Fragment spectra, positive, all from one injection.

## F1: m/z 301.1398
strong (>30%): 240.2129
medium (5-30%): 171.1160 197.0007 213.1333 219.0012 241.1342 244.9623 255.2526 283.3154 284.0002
Ion formula probably C16H22NaO4+. This ion alone may not settle the call. Retention time: 1186 s.

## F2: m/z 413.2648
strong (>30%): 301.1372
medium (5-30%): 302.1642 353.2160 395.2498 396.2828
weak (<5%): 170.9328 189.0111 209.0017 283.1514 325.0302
C24H38NaO4+; most likely C24H38O4 as [M+Na]+. No structure assigned. Retention time: 1203 s.

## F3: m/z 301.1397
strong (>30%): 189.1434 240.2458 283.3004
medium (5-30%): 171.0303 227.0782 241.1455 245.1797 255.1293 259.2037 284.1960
The ion is C16H22NaO4+. This ion alone may not settle the call. Retention time: 1208 s.

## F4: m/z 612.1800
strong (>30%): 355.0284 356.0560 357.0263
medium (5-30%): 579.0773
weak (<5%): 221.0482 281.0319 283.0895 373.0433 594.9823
Likely siloxane background ion. This scan alone may not settle the call. (p = 0.93). Retention time: 1216 s.

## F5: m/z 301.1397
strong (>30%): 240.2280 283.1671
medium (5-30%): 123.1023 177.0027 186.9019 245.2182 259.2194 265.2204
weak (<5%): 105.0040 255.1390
The ion is C16H22NaO4+. This ion alone may not settle the call. Retention time: 1220 s.

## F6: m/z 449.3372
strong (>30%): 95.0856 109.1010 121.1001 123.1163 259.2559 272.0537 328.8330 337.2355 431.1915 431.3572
Ion formula probably C26H45N2O4+. Retention time: 1242 s.

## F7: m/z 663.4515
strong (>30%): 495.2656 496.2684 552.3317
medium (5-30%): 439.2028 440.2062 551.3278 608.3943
Likely Tris(2,4-di-tert-butylphenyl)phosphate, CC(C)(C)c1ccc(OP(=O)(Oc2ccc(C(C)(C)C)cc2C(C)(C)C)Oc2ccc(C(C)(C)C)cc2C(C)(C)C)c(C(C)(C)C)c1 (C42H63O4P, [M+H]+). Retention time: 1257 s.

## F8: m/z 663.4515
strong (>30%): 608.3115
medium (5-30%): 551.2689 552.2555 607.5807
The ion is C42H64O4P+. This scan alone may not settle the call. Some main peaks are unassigned, so the spectrum may be mixed. Retention time: 1258 s.

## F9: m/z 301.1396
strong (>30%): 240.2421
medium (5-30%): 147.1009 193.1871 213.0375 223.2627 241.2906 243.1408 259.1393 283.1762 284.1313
Ion formula probably C16H22NaO4+. This ion alone may not settle the call. Retention time: 1262 s.

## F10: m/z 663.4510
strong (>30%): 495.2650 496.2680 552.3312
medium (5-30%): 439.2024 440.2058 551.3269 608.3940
Likely Tris(2,4-di-tert-butylphenyl)phosphate, CC(C)(C)c1ccc(OP(=O)(Oc2ccc(C(C)(C)C)cc2C(C)(C)C)Oc2ccc(C(C)(C)C)cc2C(C)(C)C)c(C(C)(C)C)c1 (C42H63O4P, [M+H]+). Retention time: 1265 s.

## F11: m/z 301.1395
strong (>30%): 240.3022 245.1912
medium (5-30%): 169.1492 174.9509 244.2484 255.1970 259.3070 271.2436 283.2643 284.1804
Ion formula probably C16H22NaO4+. This ion alone may not settle the call. Retention time: 1272 s.

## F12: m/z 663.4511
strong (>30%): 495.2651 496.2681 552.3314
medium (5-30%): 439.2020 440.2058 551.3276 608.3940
Likely Tris(2,4-di-tert-butylphenyl)phosphate, CC(C)(C)c1ccc(OP(=O)(Oc2ccc(C(C)(C)C)cc2C(C)(C)C)Oc2ccc(C(C)(C)C)cc2C(C)(C)C)c(C(C)(C)C)c1 (C42H63O4P, [M+H]+). Retention time: 1275 s.

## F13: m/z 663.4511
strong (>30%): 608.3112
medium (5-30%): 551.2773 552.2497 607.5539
The ion is C42H64O4P+. This scan alone may not settle the call. Some main peaks are unassigned, so the spectrum may be mixed. Retention time: 1275 s.

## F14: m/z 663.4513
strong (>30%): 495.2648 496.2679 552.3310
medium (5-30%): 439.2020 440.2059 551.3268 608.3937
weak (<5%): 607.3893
Likely Tris(2,4-di-tert-butylphenyl)phosphate, CC(C)(C)c1ccc(OP(=O)(Oc2ccc(C(C)(C)C)cc2C(C)(C)C)Oc2ccc(C(C)(C)C)cc2C(C)(C)C)c(C(C)(C)C)c1 (C42H63O4P, [M+H]+). Retention time: 1287 s.

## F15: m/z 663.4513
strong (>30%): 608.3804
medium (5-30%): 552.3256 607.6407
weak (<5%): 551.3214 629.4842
The ion is C42H64O4P+. This scan alone may not settle the call. Some main peaks are unassigned, so the spectrum may be mixed. Retention time: 1287 s.

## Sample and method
Mass spectrometer: LTQ Velos ETD
Study design: Cerebrospinal fluid from patients with undiagnosed diseases, their relatives and a reference population of people with no known metabolic disease was analysed by lipidomics and metabolomics. Each patient is compared against the reference population to find outlying metabolites and lipids.
Run type: blank
Method: LC-MS/MS lipidomics, positive mode
Study: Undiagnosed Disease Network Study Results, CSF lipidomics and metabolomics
